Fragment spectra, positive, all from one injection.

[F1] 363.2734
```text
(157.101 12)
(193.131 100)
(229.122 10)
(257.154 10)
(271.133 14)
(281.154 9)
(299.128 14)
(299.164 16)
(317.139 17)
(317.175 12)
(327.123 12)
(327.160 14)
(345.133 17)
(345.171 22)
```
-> Tentative composition C18H36N4NaO2+. This ion alone may not settle the call. Retention time: 5.6 min.

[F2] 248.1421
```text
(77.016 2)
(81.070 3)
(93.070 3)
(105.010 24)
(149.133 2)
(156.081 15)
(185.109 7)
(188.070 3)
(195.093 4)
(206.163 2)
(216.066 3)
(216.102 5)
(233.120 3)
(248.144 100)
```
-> Small ions: 156.081 C11H10N+, 93.070 C7H9+, 81.070 C6H9+. Retention time: 7.3 min.

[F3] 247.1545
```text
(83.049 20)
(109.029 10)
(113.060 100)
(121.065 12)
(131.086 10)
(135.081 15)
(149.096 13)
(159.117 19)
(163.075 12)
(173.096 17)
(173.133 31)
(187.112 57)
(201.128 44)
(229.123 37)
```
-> Tentative composition C12H23O5+. This scan alone may not settle the call. Retention time: 6.2 min.

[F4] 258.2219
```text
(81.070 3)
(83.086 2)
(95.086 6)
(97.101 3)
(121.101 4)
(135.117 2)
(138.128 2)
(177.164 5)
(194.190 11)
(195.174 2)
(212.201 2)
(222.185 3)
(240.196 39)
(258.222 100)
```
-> Small ions: 138.128 C9H16N+, 135.117 C10H15+, 121.101 C9H13+, 97.101 C7H13+, 95.086 C7H11+, 83.086 C6H11+, 81.070 C6H9+. Retention time: 8.1 min.

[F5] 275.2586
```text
(85.101 35) C6H13+ (loss of C10H22O3)
(89.060 100)
(107.070 73) C4H11O3+ (loss of C12H24)
```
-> Likely 2-(2-dodecoxyethoxy)ethanol, CCCCCCCCCCCCOCCOCCO or a close isomer (C16H34O3, [M+H]+). Retention time: 11.0 min.
Possible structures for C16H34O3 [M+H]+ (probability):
  2-(2-dodecoxyethoxy)ethanol, CCCCCCCCCCCCOCCOCCO (0.76)
  not listed (0.24)

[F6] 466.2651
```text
(87.044 55) C4H7O2+
(101.060 14) C5H9O2+
(111.044 39) C6H7O2+
(129.055 16) C6H9O3+
(155.070 100) C8H11O3+
(169.086 17) C9H13O3+
(173.081 35) C8H13O4+
(187.097 40) C9H15O4+
(191.092 19) C8H15O5+
(245.139 92) C12H21O5+
(259.118 31) C12H19O6+
(277.129 18) C12H21O7+ (loss of C9H19NO3)
(373.187 16) C18H29O8+ (loss of C3H11NO2)
(431.229 35) C21H35O9+ (loss of H2O + NH3)
```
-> C21H40NO10+; most likely C21H36O10 as [M+NH4]+. No structure assigned. Likely class: Carboxylic acids and derivatives. This scan alone may not settle the call. Retention time: 7.3 min.

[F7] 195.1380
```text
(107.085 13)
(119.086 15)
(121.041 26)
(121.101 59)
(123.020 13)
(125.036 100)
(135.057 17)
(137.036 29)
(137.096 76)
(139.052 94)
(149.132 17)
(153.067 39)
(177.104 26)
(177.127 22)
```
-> C12H19O2+; most likely C12H18O2 as [M+H]+. No structure assigned. Retention time: 6.8 min.

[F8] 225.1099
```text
(95.086 16) C7H11+ (loss of C3H7NaO4)
(97.065 15) C6H9O+ (loss of C4H9NaO3)
(99.044 13) C5H7O2+ (loss of C5H11NaO2)
(107.086 20) C8H11+ (loss of C2H7NaO4)
(109.101 100) C8H13+ (loss of C2H5NaO4)
(119.086 12) C9H11+ (loss of CH7NaO4)
(121.101 27) C9H13+ (loss of CH5NaO4)
(147.117 29)
(149.096 37) C10H13O+ (loss of H5NaO3)
(161.133 14)
(165.127 22)
(189.128 21)
(207.138 35)
(225.110 14) C10H18NaO4+ precursor
```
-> Tentative composition C10H18NaO4+. Retention time: 7.1 min.

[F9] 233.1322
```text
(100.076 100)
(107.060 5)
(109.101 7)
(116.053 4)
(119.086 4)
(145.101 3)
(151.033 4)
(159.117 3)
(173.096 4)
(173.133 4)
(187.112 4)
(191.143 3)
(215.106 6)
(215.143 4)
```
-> Small ions: 109.101 C8H13+, 100.076 C5H10NO+. Tentative formulas, best first: C10H21N2O2S+, score 0.24. Retention time: 7.3 min.

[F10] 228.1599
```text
(85.065 49) C5H9O+ (loss of C7H13NO2)
(99.044 100) C5H7O2+ (loss of C7H15NO)
(101.060 39) C5H9O2+ (loss of C7H13NO)
(105.070 15) C8H9+ (loss of C4H13NO3)
(113.060 48) C6H9O2+ (loss of C6H13NO)
(133.101 49) C10H13+ (loss of C2H9NO3)
(141.091 13) C8H13O2+ (loss of C4H9NO)
(147.117 21) C11H15+ (loss of CH7NO3)
(154.086 14) C8H12NO2+ (loss of C4H10O)
(157.101 16) C12H13+ (loss of H9NO3)
(175.112 60) C12H15O+ (loss of 2 H2O + NH3)
(193.122 63) C12H17O2+ (loss of H2O + NH3)
(210.063 66)
(211.133 53) C12H19O3+ (loss of NH3)
```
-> C12H22NO3+; most likely C12H18O3 as [M+NH4]+. No structure assigned. Retention time: 7.5 min.

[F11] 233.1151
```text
(109.005 45)
(109.026 38) C4H6NaO2+ (loss of C8H12O)
(111.044 39) C6H7O2+ (loss of C6H11NaO)
(115.075 28) C6H11O2+ (loss of C6H7NaO)
(145.101 21) C11H13+ (loss of CH5NaO3)
(147.079 19) C8H12NaO+ (loss of C4H6O2)
(151.123 25)
(170.997 21)
(187.112 20)
(188.053 33)
(190.097 30)
(191.143 26)
(216.131 52)
(233.115 100) C12H18NaO3+ precursor
```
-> Tentative composition C12H18NaO3+. Retention time: 6.0 min.
Possible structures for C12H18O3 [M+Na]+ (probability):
  Jasmonic acid, CCC=CCC1C(=O)CCC1CC(=O)O (0.25)
  not listed (0.75)

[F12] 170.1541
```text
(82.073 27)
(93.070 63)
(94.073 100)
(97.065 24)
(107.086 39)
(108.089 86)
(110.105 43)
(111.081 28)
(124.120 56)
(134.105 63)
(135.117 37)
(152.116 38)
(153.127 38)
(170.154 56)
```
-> C10H20NO+; most likely C10H19NO as [M+H]+. No structure assigned. Much of the strong signal is not assigned to this ion. Retention time: 5.9 min.

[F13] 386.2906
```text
(81.070 9) C6H9+
(93.070 29) C7H9+
(95.086 7) C7H11+
(107.086 9) C8H11+
(109.101 9) C8H13+
(123.117 8) C9H15+
(127.112 13) C8H15O+
(133.101 26) C10H13+
(151.112 13) C10H15O+
(165.127 11) C11H17O+
(201.149 48) C11H21O3+ (loss of C10H19NO2)
(221.154 100)
(325.330 24)
(386.294 20) C21H40NO5+ precursor
```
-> Tentative composition C21H40NO5+. Retention time: 10.8 min.

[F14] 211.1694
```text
(81.070 5) C6H9+ (loss of C7H14O2)
(83.086 4) C6H11+ (loss of C7H12O2)
(95.086 12) C7H11+ (loss of C6H12O2)
(105.034 18)
(107.086 4) C8H11+ (loss of C5H12O2)
(109.101 11) C8H13+ (loss of C5H10O2)
(113.060 7) C6H9O2+ (loss of C7H14)
(113.096 5) C7H13O+ (loss of C6H10O)
(123.117 4) C9H15+ (loss of C4H8O2)
(135.117 4) C10H15+ (loss of C3H8O2)
(137.096 4) C9H13O+ (loss of C4H10O)
(140.083 7)
(155.107 9) C9H15O2+ (loss of C4H8)
(211.169 100) C13H23O2+ precursor
```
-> C13H23O2+; most likely C13H22O2 as [M+H]+. No structure assigned. Retention time: 9.8 min.

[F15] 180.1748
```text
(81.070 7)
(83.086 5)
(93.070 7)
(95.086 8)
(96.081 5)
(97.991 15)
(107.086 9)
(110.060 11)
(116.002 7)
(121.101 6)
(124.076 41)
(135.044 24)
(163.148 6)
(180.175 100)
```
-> Tentative composition C12H22N+. Retention time: 8.3 min.

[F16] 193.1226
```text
(93.070 13) C7H9+ (loss of C5H8O2)
(95.086 14) C7H11+ (loss of C5H6O2)
(105.070 18) C8H9+ (loss of C4H8O2)
(107.086 16) C8H11+ (loss of C4H6O2)
(119.049 59) C8H7O+ (loss of C4H10O)
(119.086 24) C9H11+ (loss of C3H6O2)
(120.053 100)
(133.101 57) C10H13+ (loss of C2H4O2)
(135.117 41) C10H15+ (loss of C2H2O2)
(147.117 22) C11H15+ (loss of CH2O2)
(174.953 11)
(175.112 15) C12H15O+ (loss of H2O)
(175.148 34)
(193.122 33) C12H17O2+ precursor
```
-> Composition C12H17O2+; not identified further. Retention time: 7.5 min.

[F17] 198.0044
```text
(123.014 5)
(136.022 97) C7H6NS+ (loss of CH2OS)
(150.001 5) C7H4NOS+ (loss of CH4S)
(151.009 38) C7H5NOS+•
(179.994 100) C8H6NS2+ (loss of H2O)
(180.138 6)
(182.981 17) C7H5NOS2+•
(198.004 24) C8H8NOS2+ precursor
```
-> C8H8NOS2+; most likely C8H7NOS2 as [M+H]+. No structure assigned. Retention time: 5.6 min.
Possible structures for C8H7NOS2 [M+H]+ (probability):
  2-methylsulfinyl-1,3-benzothiazole, CS(=O)c1nc2ccccc2s1 (in silico) (0.21)
  not listed (0.79)

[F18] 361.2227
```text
(95.086 4)
(109.101 3)
(129.018 100) C5H5O4+
(139.003 4)
(157.013 8) C6H5O5+
(185.081 56) C9H13O4+ (loss of C9H20O3)
```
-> Likely Tributyl citrate, CCCCOC(=O)CC(O)(CC(=O)OCCCC)C(=O)OCCCC (C18H32O7, [M+H]+). Likely class: Carboxylic acids and derivatives. Retention time: 10.6 min.
Possible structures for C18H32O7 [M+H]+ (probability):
  Tributyl citrate, CCCCOC(=O)CC(O)(CC(=O)OCCCC)C(=O)OCCCC (0.80)
  tris(2-methylpropyl) 2-hydroxypropane-1,2,3-tricarboxylate, CC(C)COC(=O)CC(O)(CC(=O)OCC(C)C)C(=O)OCC(C)C (0.05)
  not listed (0.15)

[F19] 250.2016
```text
(81.070 37) C6H9+ (loss of C6H19NO4)
(89.060 27) C4H9O2+ (loss of C8H19NO2)
(99.081 57) C6H11O+ (loss of C6H17NO3)
(101.060 30) C5H9O2+ (loss of C7H19NO2)
(115.075 39) C6H11O2+ (loss of C6H17NO2)
(117.091 21) C6H13O2+ (loss of C6H15NO2)
(157.122 100) C9H17O2+ (loss of C3H11NO2)
(159.065 21)
(190.085 28)
(204.137 26)
(232.097 23)
(232.133 52)
(233.118 21)
(233.175 75) C12H25O4+ (loss of NH3)
```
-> C12H28NO4+; most likely C12H24O4 as [M+NH4]+. No structure assigned. Retention time: 6.4 min.

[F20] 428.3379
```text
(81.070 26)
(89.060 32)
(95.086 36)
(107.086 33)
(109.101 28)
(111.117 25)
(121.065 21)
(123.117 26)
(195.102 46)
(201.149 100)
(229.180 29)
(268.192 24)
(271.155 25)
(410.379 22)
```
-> Tentative formulas, best first: C24H46NO5+, score 0.83. Assuming C24H46NO5+: fragments: 271.155 C14H23O5+, 268.192 C15H26NO3+, 229.180 C13H25O3+, 201.149 C11H21O3+, 195.102 C11H15O3+, 123.117 C9H15+, 121.065 C8H9O+, 111.117 C8H15+, 109.101 C8H13+, 107.086 C8H11+, 95.086 C7H11+, 81.070 C6H9+. Retention time: 10.9 min.

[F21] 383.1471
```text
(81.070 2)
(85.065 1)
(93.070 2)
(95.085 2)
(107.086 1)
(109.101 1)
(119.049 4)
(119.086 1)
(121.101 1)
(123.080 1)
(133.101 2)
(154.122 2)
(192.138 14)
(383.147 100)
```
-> Composition C20H24NaO6+; not identified further. This ion alone may not settle the call. Retention time: 9.3 min.

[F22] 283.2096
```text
(81.070 16) C6H9+
(83.086 12) C6H11+
(93.070 9) C7H9+ (loss of C10H22OS)
(95.086 18) C7H11+ (loss of C10H20OS)
(97.101 12) C7H13+ (loss of C10H18OS)
(107.086 10) C8H11+ (loss of C9H20OS)
(109.101 14) C8H13+ (loss of C9H18OS)
(121.101 12) C9H13+ (loss of C8H18OS)
(123.117 11) C9H15+ (loss of C8H16OS)
(135.117 12) C10H15+ (loss of C7H16OS)
(149.133 11) C11H17+ (loss of C6H14OS)
(163.148 8) C12H19+ (loss of C5H12OS)
(233.227 9) C17H29+ (loss of H2OS)
(283.208 100) C17H31OS+ precursor
```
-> Tentative composition C17H31OS+. Retention time: 10.6 min.

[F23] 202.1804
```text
(81.070 13) C6H9+ (loss of C5H15NO2)
(83.086 35) C6H11+ (loss of C5H13NO2)
(86.097 100) C5H12N+ (loss of C6H12O2)
(93.070 18) C7H9+ (loss of C4H15NO2)
(97.065 12) C6H9O+ (loss of C5H15NO)
(107.086 17) C8H11+ (loss of C3H13NO2)
(111.080 13) C7H11O+ (loss of C4H13NO)
(121.101 15) C9H13+ (loss of C2H11NO2)
(128.107 77) C7H14NO+ (loss of C4H10O)
(149.133 66) C11H17+ (loss of 2 H2O + NH3)
(160.133 23) C8H18NO2+ (loss of C3H6)
(167.143 32) C11H19O+ (loss of H2O + NH3)
(170.118 81)
(184.170 12) C11H22NO+ (loss of H2O)
```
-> C11H24NO2+; most likely C11H23NO2 as [M+H]+. No structure assigned. Retention time: 6.0 min.
Possible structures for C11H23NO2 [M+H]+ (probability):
  3-hydroxyundecanamide, CCCCCCCCC(O)CC(N)=O (0.10)
  11-hydroxyundecanamide, NC(=O)CCCCCCCCCCO (0.07)
  not listed (0.83)

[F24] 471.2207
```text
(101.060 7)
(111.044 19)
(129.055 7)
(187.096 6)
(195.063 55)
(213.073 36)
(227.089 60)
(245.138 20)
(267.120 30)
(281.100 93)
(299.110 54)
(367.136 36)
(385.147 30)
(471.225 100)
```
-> Small ions: 129.055 C6H9O3+, 111.044 C6H7O2+, 101.060 C5H9O2+. Tentative formulas, best first: C21H36NaO10+, score 0.35. Retention time: 7.2 min.

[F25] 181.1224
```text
(81.070 2) C6H9+ (loss of C5H8O2)
(93.070 4) C7H9+ (loss of C4H8O2)
(95.049 11) C6H7O+ (loss of C5H10O)
(95.086 6) C7H11+ (loss of C4H6O2)
(107.086 11) C8H11+ (loss of C3H6O2)
(121.028 4)
(121.101 8) C9H13+ (loss of C2H4O2)
(123.080 3) C8H11O+ (loss of C3H6O)
(135.117 23) C10H15+ (loss of CH2O2)
(139.039 20)
(139.075 4) C8H11O2+ (loss of C3H6)
(145.101 6) C11H13+ (loss of 2 H2O)
(163.112 19) C11H15O+ (loss of H2O)
(181.122 100) C11H17O2+ precursor
```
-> Likely Dihydroactinidiolide, CC1(C)CCCC2(C)OC(=O)C=C12 (C11H16O2, [M+H]+). Likely class: Benzofurans. Retention time: 7.9 min.
Possible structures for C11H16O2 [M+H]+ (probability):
  Dihydroactinidiolide, CC1(C)CCCC2(C)OC(=O)C=C12 (0.81)
  not listed (0.19)

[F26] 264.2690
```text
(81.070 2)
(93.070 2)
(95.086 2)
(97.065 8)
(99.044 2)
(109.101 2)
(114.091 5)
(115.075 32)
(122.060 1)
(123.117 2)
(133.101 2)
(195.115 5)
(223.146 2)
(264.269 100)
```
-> Tentative composition C18H34N+. This spectrum alone may not be enough to confirm it. Retention time: 8.4 min.

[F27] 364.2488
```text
(100.076 5) C5H10NO+
(105.070 7) C8H9+
(140.143 8) C9H18N+
(171.117 10) C13H15+ (loss of C8H19NO4)
(179.107 5) C11H15O2+ (loss of C10H19NO2)
(190.122 14) C12H16NO+ (loss of C9H18O3)
(300.164 4)
(301.144 5)
(329.138 7)
(329.175 5)
(346.167 7)
(347.150 12)
(347.186 4)
(364.249 100) C21H34NO4+ precursor
```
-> Tentative composition C21H34NO4+. Retention time: 6.1 min.

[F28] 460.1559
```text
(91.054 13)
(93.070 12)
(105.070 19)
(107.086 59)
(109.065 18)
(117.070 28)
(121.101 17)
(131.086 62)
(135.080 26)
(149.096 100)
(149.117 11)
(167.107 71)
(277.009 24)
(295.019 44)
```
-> Small ions: 167.107 C10H15O2+, 149.117 C7H17O3+, 149.096 C10H13O+, 135.080 C9H11O+, 131.086 C10H11+, 121.101 C9H13+, 117.070 C9H9+, 109.065 C7H9O+, 107.086 C8H11+, 105.070 C8H9+, 93.070 C7H9+, 91.054 C7H7+. Retention time: 10.2 min.

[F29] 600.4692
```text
(85.101 16) C6H13+
(87.044 6) C4H7O2+
(89.060 100) C4H9O2+
(97.101 4) C7H13+
(111.117 3)
(117.091 8) C6H13O2+
(133.086 53) C6H13O3+
(177.112 18) C8H17O4+
(221.138 3)
(257.248 7) C16H33O2+
(301.274 4) C18H37O3+
(583.442 6) C30H63O10+ (loss of NH3)
```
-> Tentatively CCCCCCCCCCOCC(C)OCC(C)OCCOCCOCCOCCOCCOCCOCCO or a related isomer (C30H62O10, [M+NH4]+). Likely class: Organooxygen compounds. Retention time: 10.9 min.
Possible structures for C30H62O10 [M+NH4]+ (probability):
  CCCCCCCCCCOCC(C)OCC(C)OCCOCCOCCOCCOCCOCCOCCO (0.50)
  Polidocanol, CCCCCCCCCCCCOCCOCCOCCOCCOCCOCCOCCOCCOCCO (0.03)
  not listed (0.47)

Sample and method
Source given for the study: environmental samples
MS platform: Q Exactive
Preparation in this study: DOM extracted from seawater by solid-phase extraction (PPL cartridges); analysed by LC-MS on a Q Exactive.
Extract: solid-phase extraction (PPL)
Method: Q Exactive LC-MS
Setting: coral reef
Material: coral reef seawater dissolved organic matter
Project: DOM - Curacao Coral Reef
